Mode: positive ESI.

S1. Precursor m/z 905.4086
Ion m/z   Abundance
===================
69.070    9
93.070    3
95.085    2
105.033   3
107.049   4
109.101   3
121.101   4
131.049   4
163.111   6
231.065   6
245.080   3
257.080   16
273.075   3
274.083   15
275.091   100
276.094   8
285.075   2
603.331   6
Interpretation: Small ions: 163.111 C11H15O+, 69.070 C5H9+. Retention 7.8 min.

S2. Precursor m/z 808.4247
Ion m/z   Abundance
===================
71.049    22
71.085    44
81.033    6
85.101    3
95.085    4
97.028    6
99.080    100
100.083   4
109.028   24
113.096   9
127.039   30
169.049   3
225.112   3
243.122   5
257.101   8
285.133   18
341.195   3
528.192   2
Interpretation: Small ions: 127.039 C6H7O3+, 113.096 C7H13O+, 109.028 C6H5O2+, 99.080 C6H11O+, 97.028 C5H5O2+, 81.033 C5H5O+, 71.085 C5H11+, 71.049 C4H7O+. Retention 7.9 min.

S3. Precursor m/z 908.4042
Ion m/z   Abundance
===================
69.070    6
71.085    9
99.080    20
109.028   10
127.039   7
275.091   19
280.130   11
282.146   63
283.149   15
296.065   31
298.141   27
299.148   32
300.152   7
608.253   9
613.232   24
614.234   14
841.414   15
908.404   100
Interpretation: Small ions: 127.039 C6H7O3+, 109.028 C6H5O2+, 99.080 C6H11O+, 71.085 C5H11+, 69.070 C5H9+. Retention 8.1 min.

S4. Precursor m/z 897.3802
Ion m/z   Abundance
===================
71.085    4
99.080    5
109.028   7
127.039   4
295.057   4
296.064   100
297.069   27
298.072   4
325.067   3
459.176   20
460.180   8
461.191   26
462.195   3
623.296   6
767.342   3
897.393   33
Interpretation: Small ions: 109.028 C6H5O2+, 99.080 C6H11O+. Retention 8.2 min.

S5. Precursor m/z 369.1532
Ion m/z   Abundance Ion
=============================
69.070    4
81.070    4         C6H9+
85.028    100       C4H5O2+
86.032    4
95.085    4         C7H11+
107.049   4         C7H7O+
109.028   8         C6H5O2+
109.101   4
136.076   5
173.132   5         C13H17+ loss of C5H8O8
196.133   4
204.065   7
216.065   7
230.081   6
248.055   9
296.127   7
352.190   21
353.197   3
Interpretation: Ion formula probably C18H25O8+. Retention 8.5 min.

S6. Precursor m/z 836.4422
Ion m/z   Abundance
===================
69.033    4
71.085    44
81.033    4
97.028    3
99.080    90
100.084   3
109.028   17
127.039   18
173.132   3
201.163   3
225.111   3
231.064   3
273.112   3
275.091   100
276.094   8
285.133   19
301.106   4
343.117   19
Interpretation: Small ions: 127.039 C6H7O3+, 109.028 C6H5O2+, 99.080 C6H11O+, 71.085 C5H11+. Retention 8.5 min.

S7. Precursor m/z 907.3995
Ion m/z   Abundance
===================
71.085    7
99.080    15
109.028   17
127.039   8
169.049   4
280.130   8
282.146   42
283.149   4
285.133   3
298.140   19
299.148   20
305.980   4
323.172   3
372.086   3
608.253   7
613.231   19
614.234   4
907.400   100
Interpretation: Small ions: 169.049 C8H9O4+, 127.039 C6H7O3+, 109.028 C6H5O2+, 99.080 C6H11O+, 71.085 C5H11+. Retention 8.8 min.

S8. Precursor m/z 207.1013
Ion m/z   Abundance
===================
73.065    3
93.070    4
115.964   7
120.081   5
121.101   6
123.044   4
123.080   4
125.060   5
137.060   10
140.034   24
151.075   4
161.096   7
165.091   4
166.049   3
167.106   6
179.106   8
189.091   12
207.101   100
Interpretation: Mass differences fit H2O to 189.091, CO to 179.106, C2H2O to 165.091, CH2O2 to 161.096. Small ions: 165.091 C10H13O2+, 137.060 C8H9O2+, 125.060 C7H9O2+, 123.080 C8H11O+, 123.044 C7H7O2+, 93.070 C7H9+, 73.065 C4H9O+. Retention 8.8 min.

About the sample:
Source: Alternaria
MS platform: Q Exactive
Preparation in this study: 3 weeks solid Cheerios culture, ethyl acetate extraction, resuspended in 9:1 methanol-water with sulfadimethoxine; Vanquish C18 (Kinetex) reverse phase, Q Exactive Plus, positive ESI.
Material: fungal culture extract
Time: 3 weeks
Extract: ethyl acetate
Method: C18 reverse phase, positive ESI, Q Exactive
Project: Chemical and Genetic Fungal Diversity
MassIVE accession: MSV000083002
